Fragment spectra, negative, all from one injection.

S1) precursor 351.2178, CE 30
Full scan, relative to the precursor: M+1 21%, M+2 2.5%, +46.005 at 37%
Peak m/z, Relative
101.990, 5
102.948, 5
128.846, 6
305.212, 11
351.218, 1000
Composition C20H31O5-; not identified further. tR 8.0 min.

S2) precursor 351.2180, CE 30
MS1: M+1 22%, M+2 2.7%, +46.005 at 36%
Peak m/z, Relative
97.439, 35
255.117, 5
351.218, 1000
Tentative composition C20H31O5-. Another ion of the same compound would help confirm this. tR 8.3 min.

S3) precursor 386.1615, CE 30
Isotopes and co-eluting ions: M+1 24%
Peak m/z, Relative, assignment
68.461, 70, 
68.464, 70, 
84.009, 1000, C3H2NO2-
97.438, 62, 
301.143, 147, C18H21O4-
Ion C21H24NO6-, likely [M-H]- of C21H25NO6; structure open. Class: Benzene and substituted derivatives. tR 9.3 min.

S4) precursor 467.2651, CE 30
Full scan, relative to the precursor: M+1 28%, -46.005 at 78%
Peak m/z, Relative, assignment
50.004, 47, 
67.968, 100, 
67.973, 99, 
102.934, 43, 
162.858, 43, 
278.937, 48, 
280.076, 43, 
306.129, 54, 
421.259, 1000, C24H37O6-
422.265, 66, 
Composition C25H39O8-; not identified further. A better scan would help confirm this. tR 9.5 min.

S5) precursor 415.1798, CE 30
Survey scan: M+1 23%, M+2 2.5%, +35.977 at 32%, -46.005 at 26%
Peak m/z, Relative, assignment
79.957, 37, 
96.960, 13, HO4S-
97.436, 17, 
97.443, 21, 
415.181, 1000, precursor
Tentative composition C20H31O7S-. Another ion of the same compound would help confirm this. tR 9.7 min.

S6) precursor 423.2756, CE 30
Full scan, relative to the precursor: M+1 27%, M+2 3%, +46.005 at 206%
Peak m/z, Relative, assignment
69.035, 10, C4H5O-
83.050, 9, C5H7O-
97.066, 6, C6H9O-
233.155, 9, C15H21O2-
263.203, 16, 
341.247, 6, C23H33O2-
359.259, 8, C23H35O3-
377.290, 7, 
405.265, 9, C24H37O5-
423.275, 1000, precursor
Composition C24H39O6-; not identified further. Class: Steroids and steroid derivatives. tR 9.9 min.

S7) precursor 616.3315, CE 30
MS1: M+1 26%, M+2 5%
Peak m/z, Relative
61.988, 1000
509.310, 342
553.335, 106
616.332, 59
No formula scored well. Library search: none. tR 10.0 min.

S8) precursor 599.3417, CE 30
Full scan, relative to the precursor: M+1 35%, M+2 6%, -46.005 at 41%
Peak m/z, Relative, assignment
61.988, 83, 
118.901, 49, 
186.123, 64, 
236.832, 55, 
300.169, 116, C14H24N2O5-•
339.143, 50, C13H19N6O5-
356.231, 86, C16H30N5O4-
509.310, 1000, C24H41N6O6-
510.311, 134, 
553.335, 280, C26H45N6O7-
Tentative composition C27H47N6O9-. tR 10.0 min.

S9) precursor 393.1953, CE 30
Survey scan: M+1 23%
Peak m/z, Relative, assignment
79.957, 507, 
80.965, 30, HO3S-
191.074, 66, C8H15O3S-
232.879, 27, 
263.097, 50, C11H19O5S-
293.107, 28, C12H21O6S-
349.007, 25, 
375.757, 25, 
393.194, 1000, precursor
Ion C18H33O7S-, likely [M-H]- of C18H34O7S; structure open. tR 10.2 min.

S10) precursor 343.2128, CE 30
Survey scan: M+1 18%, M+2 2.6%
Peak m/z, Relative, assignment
125.097, 21, C8H13O-
141.092, 65, C8H13O2-
201.113, 105, C10H17O4-
245.191, 22, C17H25O-
263.201, 38, C17H27O2-
281.208, 23, 
307.192, 31, C18H27O4-
313.107, 23, 
325.201, 104, C18H29O5-
343.212, 1000, precursor
Tentatively the lipid FA 18:2;O4 (C18H32O6, [M-H]-). tR 10.5 min.

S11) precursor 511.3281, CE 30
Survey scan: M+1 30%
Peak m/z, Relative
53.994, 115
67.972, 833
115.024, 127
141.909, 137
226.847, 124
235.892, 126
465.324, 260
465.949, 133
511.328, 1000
Tentative composition C28H47O8-. Some main peaks are unassigned, so the spectrum may be mixed. tR 10.8 min.

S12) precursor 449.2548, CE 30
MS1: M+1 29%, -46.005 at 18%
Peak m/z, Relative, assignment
403.249, 1000, C24H35O5-
404.253, 113, 
Tentative composition C25H37O7-. tR 10.8 min.

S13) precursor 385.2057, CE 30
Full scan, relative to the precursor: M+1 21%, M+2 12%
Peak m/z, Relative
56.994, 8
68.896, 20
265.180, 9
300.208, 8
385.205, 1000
Tentative composition C20H33O5S-. tR 10.9 min.

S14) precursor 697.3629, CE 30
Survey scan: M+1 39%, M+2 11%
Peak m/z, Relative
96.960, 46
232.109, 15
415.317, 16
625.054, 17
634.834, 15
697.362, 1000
Tentative composition C32H57O16-. A better scan would help confirm this. tR 11.0 min.

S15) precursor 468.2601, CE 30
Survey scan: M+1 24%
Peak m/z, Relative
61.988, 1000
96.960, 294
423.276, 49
Formula candidates: C24H38NO8-, score 0.53. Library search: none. tR 11.1 min.

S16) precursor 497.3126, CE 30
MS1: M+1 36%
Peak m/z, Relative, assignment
68.010, 293, 
77.042, 51, 
89.024, 1000, C3H5O3-
96.960, 119, 
407.281, 167, C24H39O5-
Tentative composition C27H45O8-. tR 11.1 min.

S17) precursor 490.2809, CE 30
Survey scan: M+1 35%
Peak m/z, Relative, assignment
61.988, 463, 
66.007, 105, 
84.009, 1000, C3H2NO2-
145.969, 113, 
264.257, 121, 
Tentative composition C27H40NO7-. tR 11.2 min.

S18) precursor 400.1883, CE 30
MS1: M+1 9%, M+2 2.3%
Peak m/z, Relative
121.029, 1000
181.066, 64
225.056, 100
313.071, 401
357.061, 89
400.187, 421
Tentative composition C20H31O6S-. The selected precursor is its M+1 isotope peak. tR 11.3 min.

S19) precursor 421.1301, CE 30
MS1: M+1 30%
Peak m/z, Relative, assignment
57.015, 20, 
67.972, 145, C3S-•
79.957, 234, 
80.965, 137, HO3S-
163.077, 51, C10H11O2-
243.033, 48, C10H11O5S-
313.078, 23, 
377.270, 25, 
421.130, 1000, precursor
Ion C19H26NaO7S-, likely [M+Na-2H]- of C19H28O7S; structure open. Another ion of the same compound would help confirm this. tR 11.4 min.

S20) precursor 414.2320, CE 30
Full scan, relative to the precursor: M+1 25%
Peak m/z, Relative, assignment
121.029, 66, C7H5O2-
242.122, 51, C12H20NO2S-
275.201, 46, C18H27O2-
293.212, 384, C18H29O3-
309.189, 1000, C18H29O2S-
310.192, 47, 
327.200, 194, C18H31O3S-
357.062, 69, 
414.231, 824, precursor
Ion C21H36NO5S-, likely [M-H]- of C21H37NO5S; structure open. A better scan would help confirm this. tR 11.5 min.

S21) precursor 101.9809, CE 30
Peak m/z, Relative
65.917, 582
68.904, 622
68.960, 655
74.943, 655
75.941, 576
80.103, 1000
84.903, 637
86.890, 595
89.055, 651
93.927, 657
Reads as inorganic or metal-containing ion. tR 11.5 min.

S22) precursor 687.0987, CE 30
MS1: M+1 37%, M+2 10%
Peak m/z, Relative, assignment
283.024, 72, 
299.020, 91, 
328.022, 701, 
329.025, 49, 
343.046, 1000, C17H11O8-
344.050, 82, 
Tentative composition C34H23O16-. Another ion of the same compound would help confirm this. tR 11.6 min.

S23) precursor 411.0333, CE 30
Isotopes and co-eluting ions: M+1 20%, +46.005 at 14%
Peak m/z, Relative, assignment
283.025, 99, 
299.019, 74, 
300.028, 40, 
328.022, 764, 
329.026, 44, 
343.046, 1000, C17H11O8-
344.048, 53, 
Ion C18H12NaO10-, likely [M-H+HCOONa]- of C17H12O8; structure open. Another ion of the same compound would help confirm this. tR 11.6 min.

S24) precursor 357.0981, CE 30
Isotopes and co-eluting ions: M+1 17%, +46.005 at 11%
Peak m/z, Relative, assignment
67.973, 278, 
97.029, 181, C5H5O2-
137.025, 121, C7H5O3-
147.046, 104, C9H7O2-
149.061, 112, C9H9O2-
189.056, 113, C11H9O3-
193.212, 49, 
219.066, 195, C12H11O4-
276.918, 46, 
357.098, 1000, precursor
Tentative composition C19H17O7-. tR 11.7 min.
Possible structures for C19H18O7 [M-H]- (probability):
Oc1ccc(C2OCC3C(c4cc5c(cc4O)OCO5)OCC23)cc1O (15%)
Oc1ccc(C2OCC3(O)C(c4ccc5c(c4)OCO5)OCC23)cc1O (8%)
Oc1ccc(C2OCC3C(Oc4ccc5c(c4)OCO5)OCC23)cc1O (6%)
something else (71%)

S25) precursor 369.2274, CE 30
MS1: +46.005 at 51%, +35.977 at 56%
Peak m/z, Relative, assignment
59.014, 102, C2H3O2-
73.029, 121, C3H5O2-
128.942, 48, 
325.237, 90, C19H33O4-
369.228, 1000, precursor
Ion C20H33O6-, likely [M-H]- of C20H34O6; structure open. A better scan would help confirm this. tR 11.8 min.
Possible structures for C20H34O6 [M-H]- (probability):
7,14-dioxoicosanedioic acid, O=C(O)CCCCCC(=O)CCCCCCC(=O)CCCCCC(=O)O (16%)
prostaglandin G1, CCCCCC(C=CC1C2CC(OO2)C1CCCCCCC(=O)O)OO (11%)
O=C(O)CCCCCCC1OC1CCC1OC1CCCCCCC(=O)O (4%)
something else (69%)

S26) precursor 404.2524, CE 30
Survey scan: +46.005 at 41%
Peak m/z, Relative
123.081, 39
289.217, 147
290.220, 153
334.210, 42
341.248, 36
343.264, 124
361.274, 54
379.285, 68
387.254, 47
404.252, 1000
Composition C24H35O5-; not identified further. Class: Steroids and steroid derivatives. The selected precursor is its M+1 isotope peak. tR 11.8 min.

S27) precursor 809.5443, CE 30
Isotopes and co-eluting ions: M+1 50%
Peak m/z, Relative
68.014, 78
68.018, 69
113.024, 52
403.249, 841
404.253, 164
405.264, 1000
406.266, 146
No formula scored well. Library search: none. tR 11.8 min.

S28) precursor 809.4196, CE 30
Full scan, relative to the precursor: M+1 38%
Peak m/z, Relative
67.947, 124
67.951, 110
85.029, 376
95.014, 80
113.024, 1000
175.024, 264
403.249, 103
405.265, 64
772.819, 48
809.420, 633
No formula scored well. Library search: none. tR 11.9 min.

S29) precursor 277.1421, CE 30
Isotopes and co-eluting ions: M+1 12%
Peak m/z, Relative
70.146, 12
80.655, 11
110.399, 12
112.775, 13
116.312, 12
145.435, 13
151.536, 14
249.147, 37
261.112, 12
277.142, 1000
Composition C14H22NaO4-; not identified further. Another ion of the same compound would help confirm this. tR 12.1 min.

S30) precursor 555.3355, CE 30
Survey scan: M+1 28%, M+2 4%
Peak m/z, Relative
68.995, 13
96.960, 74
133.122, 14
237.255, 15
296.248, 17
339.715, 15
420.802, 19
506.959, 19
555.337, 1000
Tentative composition C30H49O9-. The selected precursor is its M+2 isotope peak. tR 12.1 min.

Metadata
Mass spectrometer: Thermo Scientific Q Exactive Plus
